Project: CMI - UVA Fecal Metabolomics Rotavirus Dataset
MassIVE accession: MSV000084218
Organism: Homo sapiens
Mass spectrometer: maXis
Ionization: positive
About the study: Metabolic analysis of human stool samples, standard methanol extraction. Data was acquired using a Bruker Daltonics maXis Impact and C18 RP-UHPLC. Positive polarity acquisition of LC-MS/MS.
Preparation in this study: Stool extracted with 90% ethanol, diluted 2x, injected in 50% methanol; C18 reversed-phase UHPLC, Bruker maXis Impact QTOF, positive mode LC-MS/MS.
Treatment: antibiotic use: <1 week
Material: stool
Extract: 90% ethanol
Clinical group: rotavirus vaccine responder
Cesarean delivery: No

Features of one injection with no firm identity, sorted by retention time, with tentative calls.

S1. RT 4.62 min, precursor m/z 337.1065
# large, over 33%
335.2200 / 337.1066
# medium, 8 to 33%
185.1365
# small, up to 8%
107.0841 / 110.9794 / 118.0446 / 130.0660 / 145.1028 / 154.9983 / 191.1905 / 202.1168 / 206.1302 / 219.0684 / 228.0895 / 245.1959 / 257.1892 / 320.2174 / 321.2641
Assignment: Best ion formula, uncertain: C18H18NaO5+. Another ion of the same compound would help confirm this.

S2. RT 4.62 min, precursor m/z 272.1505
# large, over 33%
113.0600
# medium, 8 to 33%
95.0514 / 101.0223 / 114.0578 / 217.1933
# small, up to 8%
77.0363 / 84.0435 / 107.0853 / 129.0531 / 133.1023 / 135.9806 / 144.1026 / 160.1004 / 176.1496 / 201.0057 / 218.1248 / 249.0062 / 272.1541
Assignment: Main product ions: 133.1023 C10H13+, 113.0600 C6H9O2+. Best ion formula, uncertain: C13H22NO5+. Confidence 0.53.

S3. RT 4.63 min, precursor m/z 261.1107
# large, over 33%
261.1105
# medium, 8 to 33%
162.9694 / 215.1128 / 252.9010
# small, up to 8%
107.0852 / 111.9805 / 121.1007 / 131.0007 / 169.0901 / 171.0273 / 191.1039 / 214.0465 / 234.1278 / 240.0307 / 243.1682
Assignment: Best ion formula, uncertain: C13H18NaO4+. A better scan would help confirm this.

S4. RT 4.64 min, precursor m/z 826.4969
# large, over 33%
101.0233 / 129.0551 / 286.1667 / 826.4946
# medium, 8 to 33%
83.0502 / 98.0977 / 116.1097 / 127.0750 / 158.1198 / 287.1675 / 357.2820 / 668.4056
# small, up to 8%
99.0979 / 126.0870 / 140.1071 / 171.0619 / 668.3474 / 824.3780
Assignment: By mass alone: 140.1071 C8H14NO+, 129.0551 C6H9O3+, 101.0233 C4H5O3+. No formula scored well. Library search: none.

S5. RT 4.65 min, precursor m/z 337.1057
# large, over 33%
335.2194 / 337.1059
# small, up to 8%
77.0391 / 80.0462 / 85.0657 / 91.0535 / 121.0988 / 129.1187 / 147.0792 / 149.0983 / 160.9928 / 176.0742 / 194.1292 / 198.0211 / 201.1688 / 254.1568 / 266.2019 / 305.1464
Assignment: Best ion formula, uncertain: C18H18NaO5+.

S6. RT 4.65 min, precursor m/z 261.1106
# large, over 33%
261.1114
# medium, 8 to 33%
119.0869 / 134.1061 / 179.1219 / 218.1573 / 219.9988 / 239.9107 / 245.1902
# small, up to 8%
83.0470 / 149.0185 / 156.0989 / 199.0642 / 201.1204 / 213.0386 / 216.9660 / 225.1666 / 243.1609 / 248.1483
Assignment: Best ion formula, uncertain: C13H18NaO4+. A better scan would help confirm this.

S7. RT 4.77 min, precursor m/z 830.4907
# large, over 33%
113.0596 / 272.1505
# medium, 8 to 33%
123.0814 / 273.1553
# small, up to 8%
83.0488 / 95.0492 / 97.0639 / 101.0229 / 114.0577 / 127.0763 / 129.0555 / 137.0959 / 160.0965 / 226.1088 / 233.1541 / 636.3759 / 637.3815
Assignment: Fragment formulas: 272.1505 C13H22NO5+, 226.1088 C11H16NO4+, 129.0555 C6H9O3+, 123.0814 C8H11O+, 113.0596 C6H9O2+, 83.0488 C5H7O+. Likely formula C42H71NO15 ([M+H]+, ion C42H72NO15+). Confidence 0.73.

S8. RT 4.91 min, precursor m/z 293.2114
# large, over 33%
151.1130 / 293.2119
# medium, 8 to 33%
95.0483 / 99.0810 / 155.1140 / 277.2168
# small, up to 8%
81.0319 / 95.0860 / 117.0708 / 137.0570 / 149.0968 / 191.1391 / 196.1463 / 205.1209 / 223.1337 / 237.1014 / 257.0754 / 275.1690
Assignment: Composition C18H29O3+; not identified further. A better scan would help confirm this.

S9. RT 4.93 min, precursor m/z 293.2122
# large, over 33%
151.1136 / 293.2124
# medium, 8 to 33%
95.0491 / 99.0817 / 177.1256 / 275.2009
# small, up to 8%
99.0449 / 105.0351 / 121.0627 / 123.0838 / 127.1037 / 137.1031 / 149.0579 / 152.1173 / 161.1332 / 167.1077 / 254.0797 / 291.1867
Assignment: Mass differences fit H2O to 275.2009. Peaks explained: 275.2009 C18H27O2+, 161.1332 C12H17+, 95.0491 C6H7O+. Best ion formula, uncertain: C18H29O3+.

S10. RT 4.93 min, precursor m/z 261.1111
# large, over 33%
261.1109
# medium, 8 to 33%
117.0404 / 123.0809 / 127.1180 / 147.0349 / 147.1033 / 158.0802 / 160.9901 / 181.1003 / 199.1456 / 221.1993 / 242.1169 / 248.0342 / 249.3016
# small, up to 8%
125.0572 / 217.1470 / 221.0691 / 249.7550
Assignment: Best ion formula, uncertain: C13H18NaO4+. A better scan would help confirm this.

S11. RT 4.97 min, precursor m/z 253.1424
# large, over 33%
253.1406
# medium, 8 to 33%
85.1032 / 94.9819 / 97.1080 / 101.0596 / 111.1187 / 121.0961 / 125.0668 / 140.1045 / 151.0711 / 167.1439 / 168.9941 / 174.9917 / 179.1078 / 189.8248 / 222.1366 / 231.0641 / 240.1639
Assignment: Best ion formula, uncertain: C12H22NaO4+. A better scan would help confirm this. Much of the strong signal is not assigned to this ion.

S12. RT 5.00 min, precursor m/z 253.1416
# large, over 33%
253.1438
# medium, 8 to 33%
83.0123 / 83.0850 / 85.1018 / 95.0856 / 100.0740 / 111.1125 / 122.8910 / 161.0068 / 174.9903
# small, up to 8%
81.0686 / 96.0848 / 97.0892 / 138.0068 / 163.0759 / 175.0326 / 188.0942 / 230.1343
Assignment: By mass alone: 95.0856 C7H11+, 85.1018 C6H13+, 83.0123 C4H3O2+. No formula scored well. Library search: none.

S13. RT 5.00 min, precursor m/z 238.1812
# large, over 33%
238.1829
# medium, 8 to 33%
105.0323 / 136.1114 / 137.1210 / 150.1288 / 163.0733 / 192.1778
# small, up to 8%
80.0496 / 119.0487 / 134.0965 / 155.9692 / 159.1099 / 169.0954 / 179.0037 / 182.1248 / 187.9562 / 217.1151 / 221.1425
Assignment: By mass alone: 134.0965 C9H12N+, 80.0496 C5H6N+. No formula scored well. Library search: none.

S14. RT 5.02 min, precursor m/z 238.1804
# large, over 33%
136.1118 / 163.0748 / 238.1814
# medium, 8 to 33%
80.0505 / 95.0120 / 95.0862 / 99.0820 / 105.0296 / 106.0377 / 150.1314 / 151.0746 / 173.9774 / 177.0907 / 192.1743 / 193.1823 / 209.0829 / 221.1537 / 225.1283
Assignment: Mass differences fit NH3 to 221.1537, CH2O2 to 192.1743. Assigned ions: 221.1537 C14H21O2+, 136.1118 C9H14N+. Best ion formula, uncertain: C14H24NO2+.

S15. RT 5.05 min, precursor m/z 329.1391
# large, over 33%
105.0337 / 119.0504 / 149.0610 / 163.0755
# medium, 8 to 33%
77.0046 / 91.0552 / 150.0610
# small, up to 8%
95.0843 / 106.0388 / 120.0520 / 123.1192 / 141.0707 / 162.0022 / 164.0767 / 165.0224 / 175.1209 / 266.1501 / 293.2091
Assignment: Likely formula C19H20O5 ([M+H]+, ion C19H21O5+). A better scan would help confirm this. Confidence 0.81.
